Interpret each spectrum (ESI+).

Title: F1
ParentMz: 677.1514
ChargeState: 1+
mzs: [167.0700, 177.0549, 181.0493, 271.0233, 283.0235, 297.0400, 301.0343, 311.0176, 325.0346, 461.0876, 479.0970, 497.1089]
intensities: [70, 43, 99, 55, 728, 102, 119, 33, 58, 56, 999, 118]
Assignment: Tentative formulas, best first: C34H29O15+ (90% of fragment height). If right, neutral C34H28O15, [M+H]+. Assuming C34H29O15+: main product ions: 497.1089 C25H21O11+, 479.0970 C25H19O10+, 461.0876 C25H17O9+, 325.0346 C17H9O7+, 301.0343 C15H9O7+, 297.0400 C16H9O6+, 181.0493 C9H9O4+, 177.0549 C10H9O3+, 167.0700 C9H11O3+. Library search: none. Observed at 5.3 min.

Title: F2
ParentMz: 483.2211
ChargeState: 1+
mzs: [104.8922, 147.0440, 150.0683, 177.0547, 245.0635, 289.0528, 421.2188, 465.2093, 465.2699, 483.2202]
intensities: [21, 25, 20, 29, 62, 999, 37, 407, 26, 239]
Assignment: Ion formula probably C24H35O10+. This scan alone may not settle the call. Observed at 5.3 min.

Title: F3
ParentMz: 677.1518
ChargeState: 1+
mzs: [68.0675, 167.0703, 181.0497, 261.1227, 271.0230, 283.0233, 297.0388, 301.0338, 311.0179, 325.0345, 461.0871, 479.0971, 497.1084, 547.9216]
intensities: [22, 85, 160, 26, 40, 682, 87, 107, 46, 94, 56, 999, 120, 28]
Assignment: Tentative formulas, best first: C34H29O15+ (88% of fragment height); C22H33N2O22+ (91% of fragment height). If right, neutral C34H28O15, [M+H]+. Assuming C34H29O15+: peaks explained: 497.1084 C25H21O11+, 479.0971 C25H19O10+, 461.0871 C25H17O9+, 325.0345 C17H9O7+, 301.0338 C15H9O7+, 297.0388 C16H9O6+, 181.0497 C9H9O4+, 167.0703 C9H11O3+. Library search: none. Observed at 5.3 min.

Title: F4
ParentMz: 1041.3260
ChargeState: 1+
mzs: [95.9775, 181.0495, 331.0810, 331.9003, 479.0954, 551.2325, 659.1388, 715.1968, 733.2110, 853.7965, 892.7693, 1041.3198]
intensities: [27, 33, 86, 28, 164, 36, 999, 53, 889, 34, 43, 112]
assignment: [null, null, "C17H15O7+", null, "C25H19O10+", null, "C34H27O14+", "C27H39O22+", "C38H37O15+", null, null, "C50H57O24+ (precursor)"]
Assignment: Ion formula probably C50H57O24+. This ion alone may not settle the call. Observed at 5.3 min.

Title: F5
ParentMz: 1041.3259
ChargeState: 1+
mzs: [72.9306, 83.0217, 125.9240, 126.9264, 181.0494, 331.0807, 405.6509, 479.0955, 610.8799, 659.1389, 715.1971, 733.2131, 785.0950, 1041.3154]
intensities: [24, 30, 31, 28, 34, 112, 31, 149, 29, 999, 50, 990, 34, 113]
assignment: [null, null, null, null, null, "C17H15O7+", null, "C25H19O10+", null, "C34H27O14+", "C27H39O22+", "C38H37O15+", null, "C50H57O24+ (precursor)"]
Assignment: Ion formula probably C50H57O24+. This ion alone may not settle the call. Observed at 5.3 min.

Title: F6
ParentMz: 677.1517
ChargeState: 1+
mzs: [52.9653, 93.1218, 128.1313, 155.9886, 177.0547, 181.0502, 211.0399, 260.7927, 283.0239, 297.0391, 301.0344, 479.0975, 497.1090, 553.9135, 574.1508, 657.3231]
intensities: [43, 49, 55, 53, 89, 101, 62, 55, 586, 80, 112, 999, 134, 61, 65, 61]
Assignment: Tentative formulas, best first: C34H29O15+ (70% of fragment height). If right, neutral C34H28O15, [M+H]+. Assuming C34H29O15+: fragment formulas: 497.1090 C25H21O11+, 479.0975 C25H19O10+, 301.0344 C15H9O7+, 297.0391 C16H9O6+, 211.0399 C13H7O3+, 181.0502 C9H9O4+, 177.0547 C10H9O3+. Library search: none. Observed at 5.3 min.

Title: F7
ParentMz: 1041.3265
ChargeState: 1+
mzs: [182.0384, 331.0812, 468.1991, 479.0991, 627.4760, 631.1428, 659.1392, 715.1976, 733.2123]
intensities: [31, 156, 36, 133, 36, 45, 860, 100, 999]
assignment: [null, "C17H15O7+", null, "C25H19O10+", null, "C33H27O13+", "C34H27O14+", "C27H39O22+", "C38H37O15+"]
Assignment: Ion formula probably C50H57O24+. This ion alone may not settle the call. Observed at 5.3 min.

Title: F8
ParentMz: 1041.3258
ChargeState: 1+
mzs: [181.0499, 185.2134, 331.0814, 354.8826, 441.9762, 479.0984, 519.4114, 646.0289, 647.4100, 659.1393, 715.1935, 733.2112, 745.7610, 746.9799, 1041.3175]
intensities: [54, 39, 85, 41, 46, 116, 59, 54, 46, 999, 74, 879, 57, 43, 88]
assignment: ["C9H9O4+", null, "C17H15O7+", null, null, "C25H19O10+", null, null, null, "C34H27O14+", "C27H39O22+", "C38H37O15+", null, null, "C50H57O24+ (precursor)"]
Assignment: Ion formula probably C50H57O24+. This ion alone may not settle the call. Observed at 5.4 min.

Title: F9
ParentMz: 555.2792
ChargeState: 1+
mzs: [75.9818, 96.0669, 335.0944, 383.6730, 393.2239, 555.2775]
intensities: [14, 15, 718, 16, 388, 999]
assignment: [null, null, "C11H20NaO10+", null, "C20H34NaO6+", "C26H44NaO11+ (precursor)"]
Assignment: C26H44NaO11+; most likely C26H44O11 as [M+Na]+. No structure assigned. This scan alone may not settle the call. Observed at 5.4 min.

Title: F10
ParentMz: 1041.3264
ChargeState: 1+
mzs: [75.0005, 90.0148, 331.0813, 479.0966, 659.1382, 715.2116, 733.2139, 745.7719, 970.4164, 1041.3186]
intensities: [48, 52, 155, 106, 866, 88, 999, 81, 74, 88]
assignment: [null, null, "C17H15O7+", "C25H19O10+", "C34H27O14+", null, "C38H37O15+", null, null, "C50H57O24+ (precursor)"]
Assignment: Ion formula probably C50H57O24+. This ion alone may not settle the call. Observed at 5.4 min.

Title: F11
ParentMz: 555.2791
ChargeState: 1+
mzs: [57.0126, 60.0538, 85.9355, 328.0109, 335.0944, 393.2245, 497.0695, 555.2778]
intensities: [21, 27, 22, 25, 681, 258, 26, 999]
assignment: [null, null, null, null, "C11H20NaO10+", "C20H34NaO6+", null, "C26H44NaO11+ (precursor)"]
Assignment: Ion formula probably C26H44NaO11+. Observed at 5.4 min.

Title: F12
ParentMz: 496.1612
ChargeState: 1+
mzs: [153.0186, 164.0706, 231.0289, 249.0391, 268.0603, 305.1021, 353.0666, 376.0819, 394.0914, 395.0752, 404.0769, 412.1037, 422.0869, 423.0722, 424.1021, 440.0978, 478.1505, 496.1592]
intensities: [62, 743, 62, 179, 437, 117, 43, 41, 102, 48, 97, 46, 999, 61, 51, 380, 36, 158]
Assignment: Losses from the precursor: C4H8 to 440.0978. Tentative formulas, best first: C26H26NO9+ (96% of fragment height). If right, neutral C26H25NO9, [M+H]+. Assuming C26H26NO9+: fragments: 440.0978 C22H18NO9+, 424.1021 C22H18NO8+, 423.0722 C22H15O9+, 422.0869 C22H16NO8+, 412.1037 C21H18NO8+, 395.0752 C21H15O8+, 394.0914 C21H16NO7+, 376.0819 C21H14NO6+, 353.0666 C19H13O7+, 305.1021 C16H17O6+, 268.0603 C15H10NO4+, 249.0391 C12H9O6+, 231.0289 C12H7O5+, 164.0706 C9H10NO2+, 153.0186 C7H5O4+. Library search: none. Observed at 5.5 min.

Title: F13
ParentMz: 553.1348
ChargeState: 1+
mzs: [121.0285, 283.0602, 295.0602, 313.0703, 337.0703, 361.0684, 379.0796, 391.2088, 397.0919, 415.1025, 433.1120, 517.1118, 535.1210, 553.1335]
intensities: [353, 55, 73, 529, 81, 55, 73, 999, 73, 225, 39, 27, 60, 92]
assignment: ["C7H5O2+", "C16H11O5+", "C17H11O5+", "C17H13O6+", "C19H13O6+", null, "C21H15O7+", null, "C21H17O8+", "C21H19O9+", null, null, "C28H23O11+ loss of H2O", "C28H25O12+ (precursor)"]
Assignment: C28H25O12+; most likely C28H24O12 as [M+H]+. No structure assigned. Likely class: Flavonoids. Observed at 5.5 min.
Candidates for C28H24O12 [M+H]+, with the chance of each: Vitexin 2''-p-hydroxybenzoate, O=C(OC1C(c2c(O)cc(O)c3c(=O)cc(-c4ccc(O)cc4)oc23)OC(CO)C(O)C1O)c1ccc(O)cc1 (0.09); O=C(OC1C(c2c(O)cc3oc(-c4ccc(O)cc4)cc(=O)c3c2O)OC(CO)C(O)C1O)c1ccc(O)cc1 (in silico) (0.04); none of these (0.87)

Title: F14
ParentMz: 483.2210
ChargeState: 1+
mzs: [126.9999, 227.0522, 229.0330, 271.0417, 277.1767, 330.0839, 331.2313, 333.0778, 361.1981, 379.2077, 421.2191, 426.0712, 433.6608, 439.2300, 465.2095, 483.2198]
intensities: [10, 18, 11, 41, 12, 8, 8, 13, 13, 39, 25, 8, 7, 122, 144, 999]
assignment: ["C3H4NaO4+", "C8H12NaO6+", "C7H10NaO7+", "C9H12NaO8+", "C15H26NaO3+", null, null, "C11H18NaO10+", "C19H30NaO5+", "C19H32NaO6+", "C21H34NaO7+ loss of CH2O3", null, null, "C21H36NaO8+ loss of CO2", "C22H34NaO9+ loss of H2O", "C22H36NaO10+ (precursor)"]
Assignment: Ion formula probably C22H36NaO10+. Observed at 5.5 min.

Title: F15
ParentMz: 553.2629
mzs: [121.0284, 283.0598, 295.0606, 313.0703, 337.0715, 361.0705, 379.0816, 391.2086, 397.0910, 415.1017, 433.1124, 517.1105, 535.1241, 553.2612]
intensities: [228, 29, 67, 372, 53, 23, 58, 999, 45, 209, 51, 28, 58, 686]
assignment: ["C7H5O2+", null, "C17H11O5+", null, null, null, null, "C20H32NaO6+", null, null, null, null, null, "C26H42NaO11+ (precursor)"]
Assignment: Ion formula probably C26H42NaO11+. Observed at 5.5 min.

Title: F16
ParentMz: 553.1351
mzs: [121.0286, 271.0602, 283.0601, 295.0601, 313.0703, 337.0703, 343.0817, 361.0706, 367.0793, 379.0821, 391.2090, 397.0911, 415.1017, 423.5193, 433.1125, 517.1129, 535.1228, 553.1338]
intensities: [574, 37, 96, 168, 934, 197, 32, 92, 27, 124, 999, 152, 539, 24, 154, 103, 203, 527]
assignment: ["C7H5O2+", null, "C16H11O5+", "C17H11O5+", "C17H13O6+", "C19H13O6+", null, "C21H13O6+", null, "C21H15O7+", null, "C21H17O8+", "C21H19O9+", null, "C21H21O10+", "C28H21O10+ loss of 2 H2O", "C28H23O11+ loss of H2O", "C28H25O12+ (precursor)"]
Assignment: C28H25O12+; most likely C28H24O12 as [M+H]+. No structure assigned. Likely class: Flavonoids. Observed at 5.6 min.
Candidates for C28H24O12 [M+H]+, with the chance of each: Vitexin 2''-p-hydroxybenzoate, O=C(OC1C(c2c(O)cc(O)c3c(=O)cc(-c4ccc(O)cc4)oc23)OC(CO)C(O)C1O)c1ccc(O)cc1 (0.09); O=C(OC1C(c2c(O)cc3oc(-c4ccc(O)cc4)cc(=O)c3c2O)OC(CO)C(O)C1O)c1ccc(O)cc1 (in silico) (0.04); none of these (0.87)

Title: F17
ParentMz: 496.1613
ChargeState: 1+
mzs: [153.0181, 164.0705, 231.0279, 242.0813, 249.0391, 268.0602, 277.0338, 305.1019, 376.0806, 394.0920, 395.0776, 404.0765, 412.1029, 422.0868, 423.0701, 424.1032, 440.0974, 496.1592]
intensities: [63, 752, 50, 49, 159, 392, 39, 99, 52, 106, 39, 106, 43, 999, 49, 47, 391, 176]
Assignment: Losses from the precursor: C4H8 to 440.0974. Tentative formulas, best first: C26H26NO9+ (95% of fragment height). If right, neutral C26H25NO9, [M+H]+. Assuming C26H26NO9+: peaks explained: 440.0974 C22H18NO9+, 424.1032 C22H18NO8+, 423.0701 C22H15O9+, 422.0868 C22H16NO8+, 412.1029 C21H18NO8+, 394.0920 C21H16NO7+, 376.0806 C21H14NO6+, 305.1019 C16H17O6+, 268.0602 C15H10NO4+, 249.0391 C12H9O6+, 242.0813 C14H12NO3+, 231.0279 C12H7O5+, 164.0705 C9H10NO2+, 153.0181 C7H5O4+. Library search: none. Observed at 5.6 min.

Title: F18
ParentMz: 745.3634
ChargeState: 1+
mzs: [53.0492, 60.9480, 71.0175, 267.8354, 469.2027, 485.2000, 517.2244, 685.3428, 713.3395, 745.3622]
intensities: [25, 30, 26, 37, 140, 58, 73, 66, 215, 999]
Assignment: Losses from the precursor: CH4O to 713.3395, C2H4O2 to 685.3428. Tentative formulas, best first: C34H58NaO16+ (70% of fragment height). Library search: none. Observed at 5.6 min.

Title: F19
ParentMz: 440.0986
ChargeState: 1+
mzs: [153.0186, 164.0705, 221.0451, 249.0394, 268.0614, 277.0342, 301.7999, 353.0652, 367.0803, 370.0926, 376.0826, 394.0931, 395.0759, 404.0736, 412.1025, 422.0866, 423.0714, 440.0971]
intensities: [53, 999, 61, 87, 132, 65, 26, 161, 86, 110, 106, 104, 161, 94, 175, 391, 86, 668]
assignment: ["C7H5O4+", "C9H10NO2+", "C11H9O5+", "C12H9O6+", "C15H10NO4+", "C13H9O7+", null, "C19H13O7+ loss of C3H5NO2", "C20H15O7+ loss of C2H3NO2", "C19H16NO7+ loss of C3H2O2", "C21H14NO6+ loss of CH2O2 + H2O", "C21H16NO7+ loss of CH2O2", "C21H15O8+ loss of CH3NO", null, "C21H18NO8+ loss of CO", "C22H16NO8+ loss of H2O", "C22H15O9+ loss of NH3", "C22H18NO9+ (precursor)"]
Assignment: C22H18NO9+; most likely C22H17NO9 as [M+H]+. No structure assigned. Observed at 5.6 min.

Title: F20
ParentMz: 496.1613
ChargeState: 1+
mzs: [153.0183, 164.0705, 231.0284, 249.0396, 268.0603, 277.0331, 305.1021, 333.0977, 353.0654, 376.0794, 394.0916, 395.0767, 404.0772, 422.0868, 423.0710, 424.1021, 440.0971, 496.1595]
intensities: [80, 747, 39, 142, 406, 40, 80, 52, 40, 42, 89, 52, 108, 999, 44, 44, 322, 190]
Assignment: Losses from the precursor: C4H8 to 440.0971. Tentative formulas, best first: C26H26NO9+ (95% of fragment height). If right, neutral C26H25NO9, [M+H]+. Assuming C26H26NO9+: peaks explained: 440.0971 C22H18NO9+, 424.1021 C22H18NO8+, 423.0710 C22H15O9+, 422.0868 C22H16NO8+, 395.0767 C21H15O8+, 394.0916 C21H16NO7+, 353.0654 C19H13O7+, 333.0977 C17H17O7+, 305.1021 C16H17O6+, 268.0603 C15H10NO4+, 249.0396 C12H9O6+, 164.0705 C9H10NO2+, 153.0183 C7H5O4+. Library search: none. Observed at 5.6 min.

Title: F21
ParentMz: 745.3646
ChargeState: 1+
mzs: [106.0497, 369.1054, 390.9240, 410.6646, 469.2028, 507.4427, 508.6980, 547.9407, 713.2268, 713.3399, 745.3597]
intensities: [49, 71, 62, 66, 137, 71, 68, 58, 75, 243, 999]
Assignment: Losses from the precursor: CH4O to 713.3399. Low-mass fragments fit 106.0497 C3H8NO3+. Formula: undetermined. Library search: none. Observed at 5.6 min.

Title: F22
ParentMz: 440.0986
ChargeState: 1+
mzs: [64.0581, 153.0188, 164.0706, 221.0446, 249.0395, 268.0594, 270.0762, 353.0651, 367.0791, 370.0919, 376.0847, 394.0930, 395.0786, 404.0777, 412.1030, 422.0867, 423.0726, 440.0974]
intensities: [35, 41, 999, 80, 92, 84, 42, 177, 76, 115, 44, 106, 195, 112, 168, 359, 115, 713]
assignment: [null, "C7H5O4+", "C9H10NO2+", "C11H9O5+", "C12H9O6+", "C15H10NO4+", "C15H12NO4+", "C19H13O7+ loss of C3H5NO2", null, "C19H16NO7+ loss of C3H2O2", null, "C21H16NO7+ loss of CH2O2", "C21H15O8+ loss of CH3NO", "C22H14NO7+ loss of 2 H2O", "C21H18NO8+ loss of CO", "C22H16NO8+ loss of H2O", "C22H15O9+ loss of NH3", "C22H18NO9+ (precursor)"]
Assignment: C22H18NO9+; most likely C22H17NO9 as [M+H]+. No structure assigned. Observed at 5.7 min.

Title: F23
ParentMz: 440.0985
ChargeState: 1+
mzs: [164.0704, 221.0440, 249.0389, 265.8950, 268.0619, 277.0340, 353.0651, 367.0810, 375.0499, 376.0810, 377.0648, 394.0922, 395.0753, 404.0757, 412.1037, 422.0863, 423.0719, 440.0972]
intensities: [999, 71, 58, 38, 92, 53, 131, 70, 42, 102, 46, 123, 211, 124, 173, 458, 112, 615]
assignment: ["C9H10NO2+", "C11H9O5+", "C12H9O6+", null, "C15H10NO4+", "C13H9O7+", "C19H13O7+ loss of C3H5NO2", "C20H15O7+ loss of C2H3NO2", "C21H11O7+ loss of CH7NO2", "C21H14NO6+ loss of CH2O2 + H2O", "C21H13O7+ loss of CH5NO2", "C21H16NO7+ loss of CH2O2", "C21H15O8+ loss of CH3NO", "C22H14NO7+ loss of 2 H2O", "C21H18NO8+ loss of CO", "C22H16NO8+ loss of H2O", "C22H15O9+ loss of NH3", "C22H18NO9+ (precursor)"]
Assignment: C22H18NO9+; most likely C22H17NO9 as [M+H]+. No structure assigned. Observed at 5.7 min.

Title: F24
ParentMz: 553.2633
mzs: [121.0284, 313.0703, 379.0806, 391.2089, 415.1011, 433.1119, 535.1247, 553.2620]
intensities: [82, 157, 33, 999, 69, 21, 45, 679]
assignment: ["C7H5O2+", null, null, "C20H32NaO6+", null, null, null, "C26H42NaO11+ (precursor)"]
Assignment: Ion formula probably C26H42NaO11+. Observed at 5.7 min.

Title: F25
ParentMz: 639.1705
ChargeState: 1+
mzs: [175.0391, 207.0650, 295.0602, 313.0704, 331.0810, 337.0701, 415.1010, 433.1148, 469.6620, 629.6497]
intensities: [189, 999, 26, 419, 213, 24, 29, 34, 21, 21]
assignment: ["C10H7O3+", "C11H11O4+", null, "C17H13O6+", "C17H15O7+", null, null, null, null, null]
Assignment: [M+H]+ of C32H30O14; a weak lead is COc1cc(C=CC(=O)OC2C(c3c(O)cc4oc(-c5ccc(O)cc5)cc(=O)c4c3O)OC(CO)C(O)C2O)cc(OC)c1O or something close to it. Likely class: Flavonoids. Observed at 5.7 min.
Candidates for C32H30O14 [M+H]+, with the chance of each: COc1cc(C=CC(=O)OC2C(c3c(O)cc4oc(-c5ccc(O)cc5)cc(=O)c4c3O)OC(CO)C(O)C2O)cc(OC)c1O (0.35); COc1cc(C=CC(=O)Oc2cc3oc(-c4ccc(O)cc4)cc(=O)c3c(O)c2C2OC(CO)C(O)C(O)C2O)cc(OC)c1O (0.04); COc1cc(C=CC(=O)OCC2OC(c3c(O)cc4oc(-c5ccc(O)cc5)cc(=O)c4c3O)C(O)C(O)C2O)cc(OC)c1O (in silico) (0.03); none of these (0.58)

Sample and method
Source: Calathea
Instrument: Orbitrap Fusion
Sample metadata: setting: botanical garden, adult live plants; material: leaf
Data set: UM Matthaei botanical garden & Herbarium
Keywords: Plant peptides
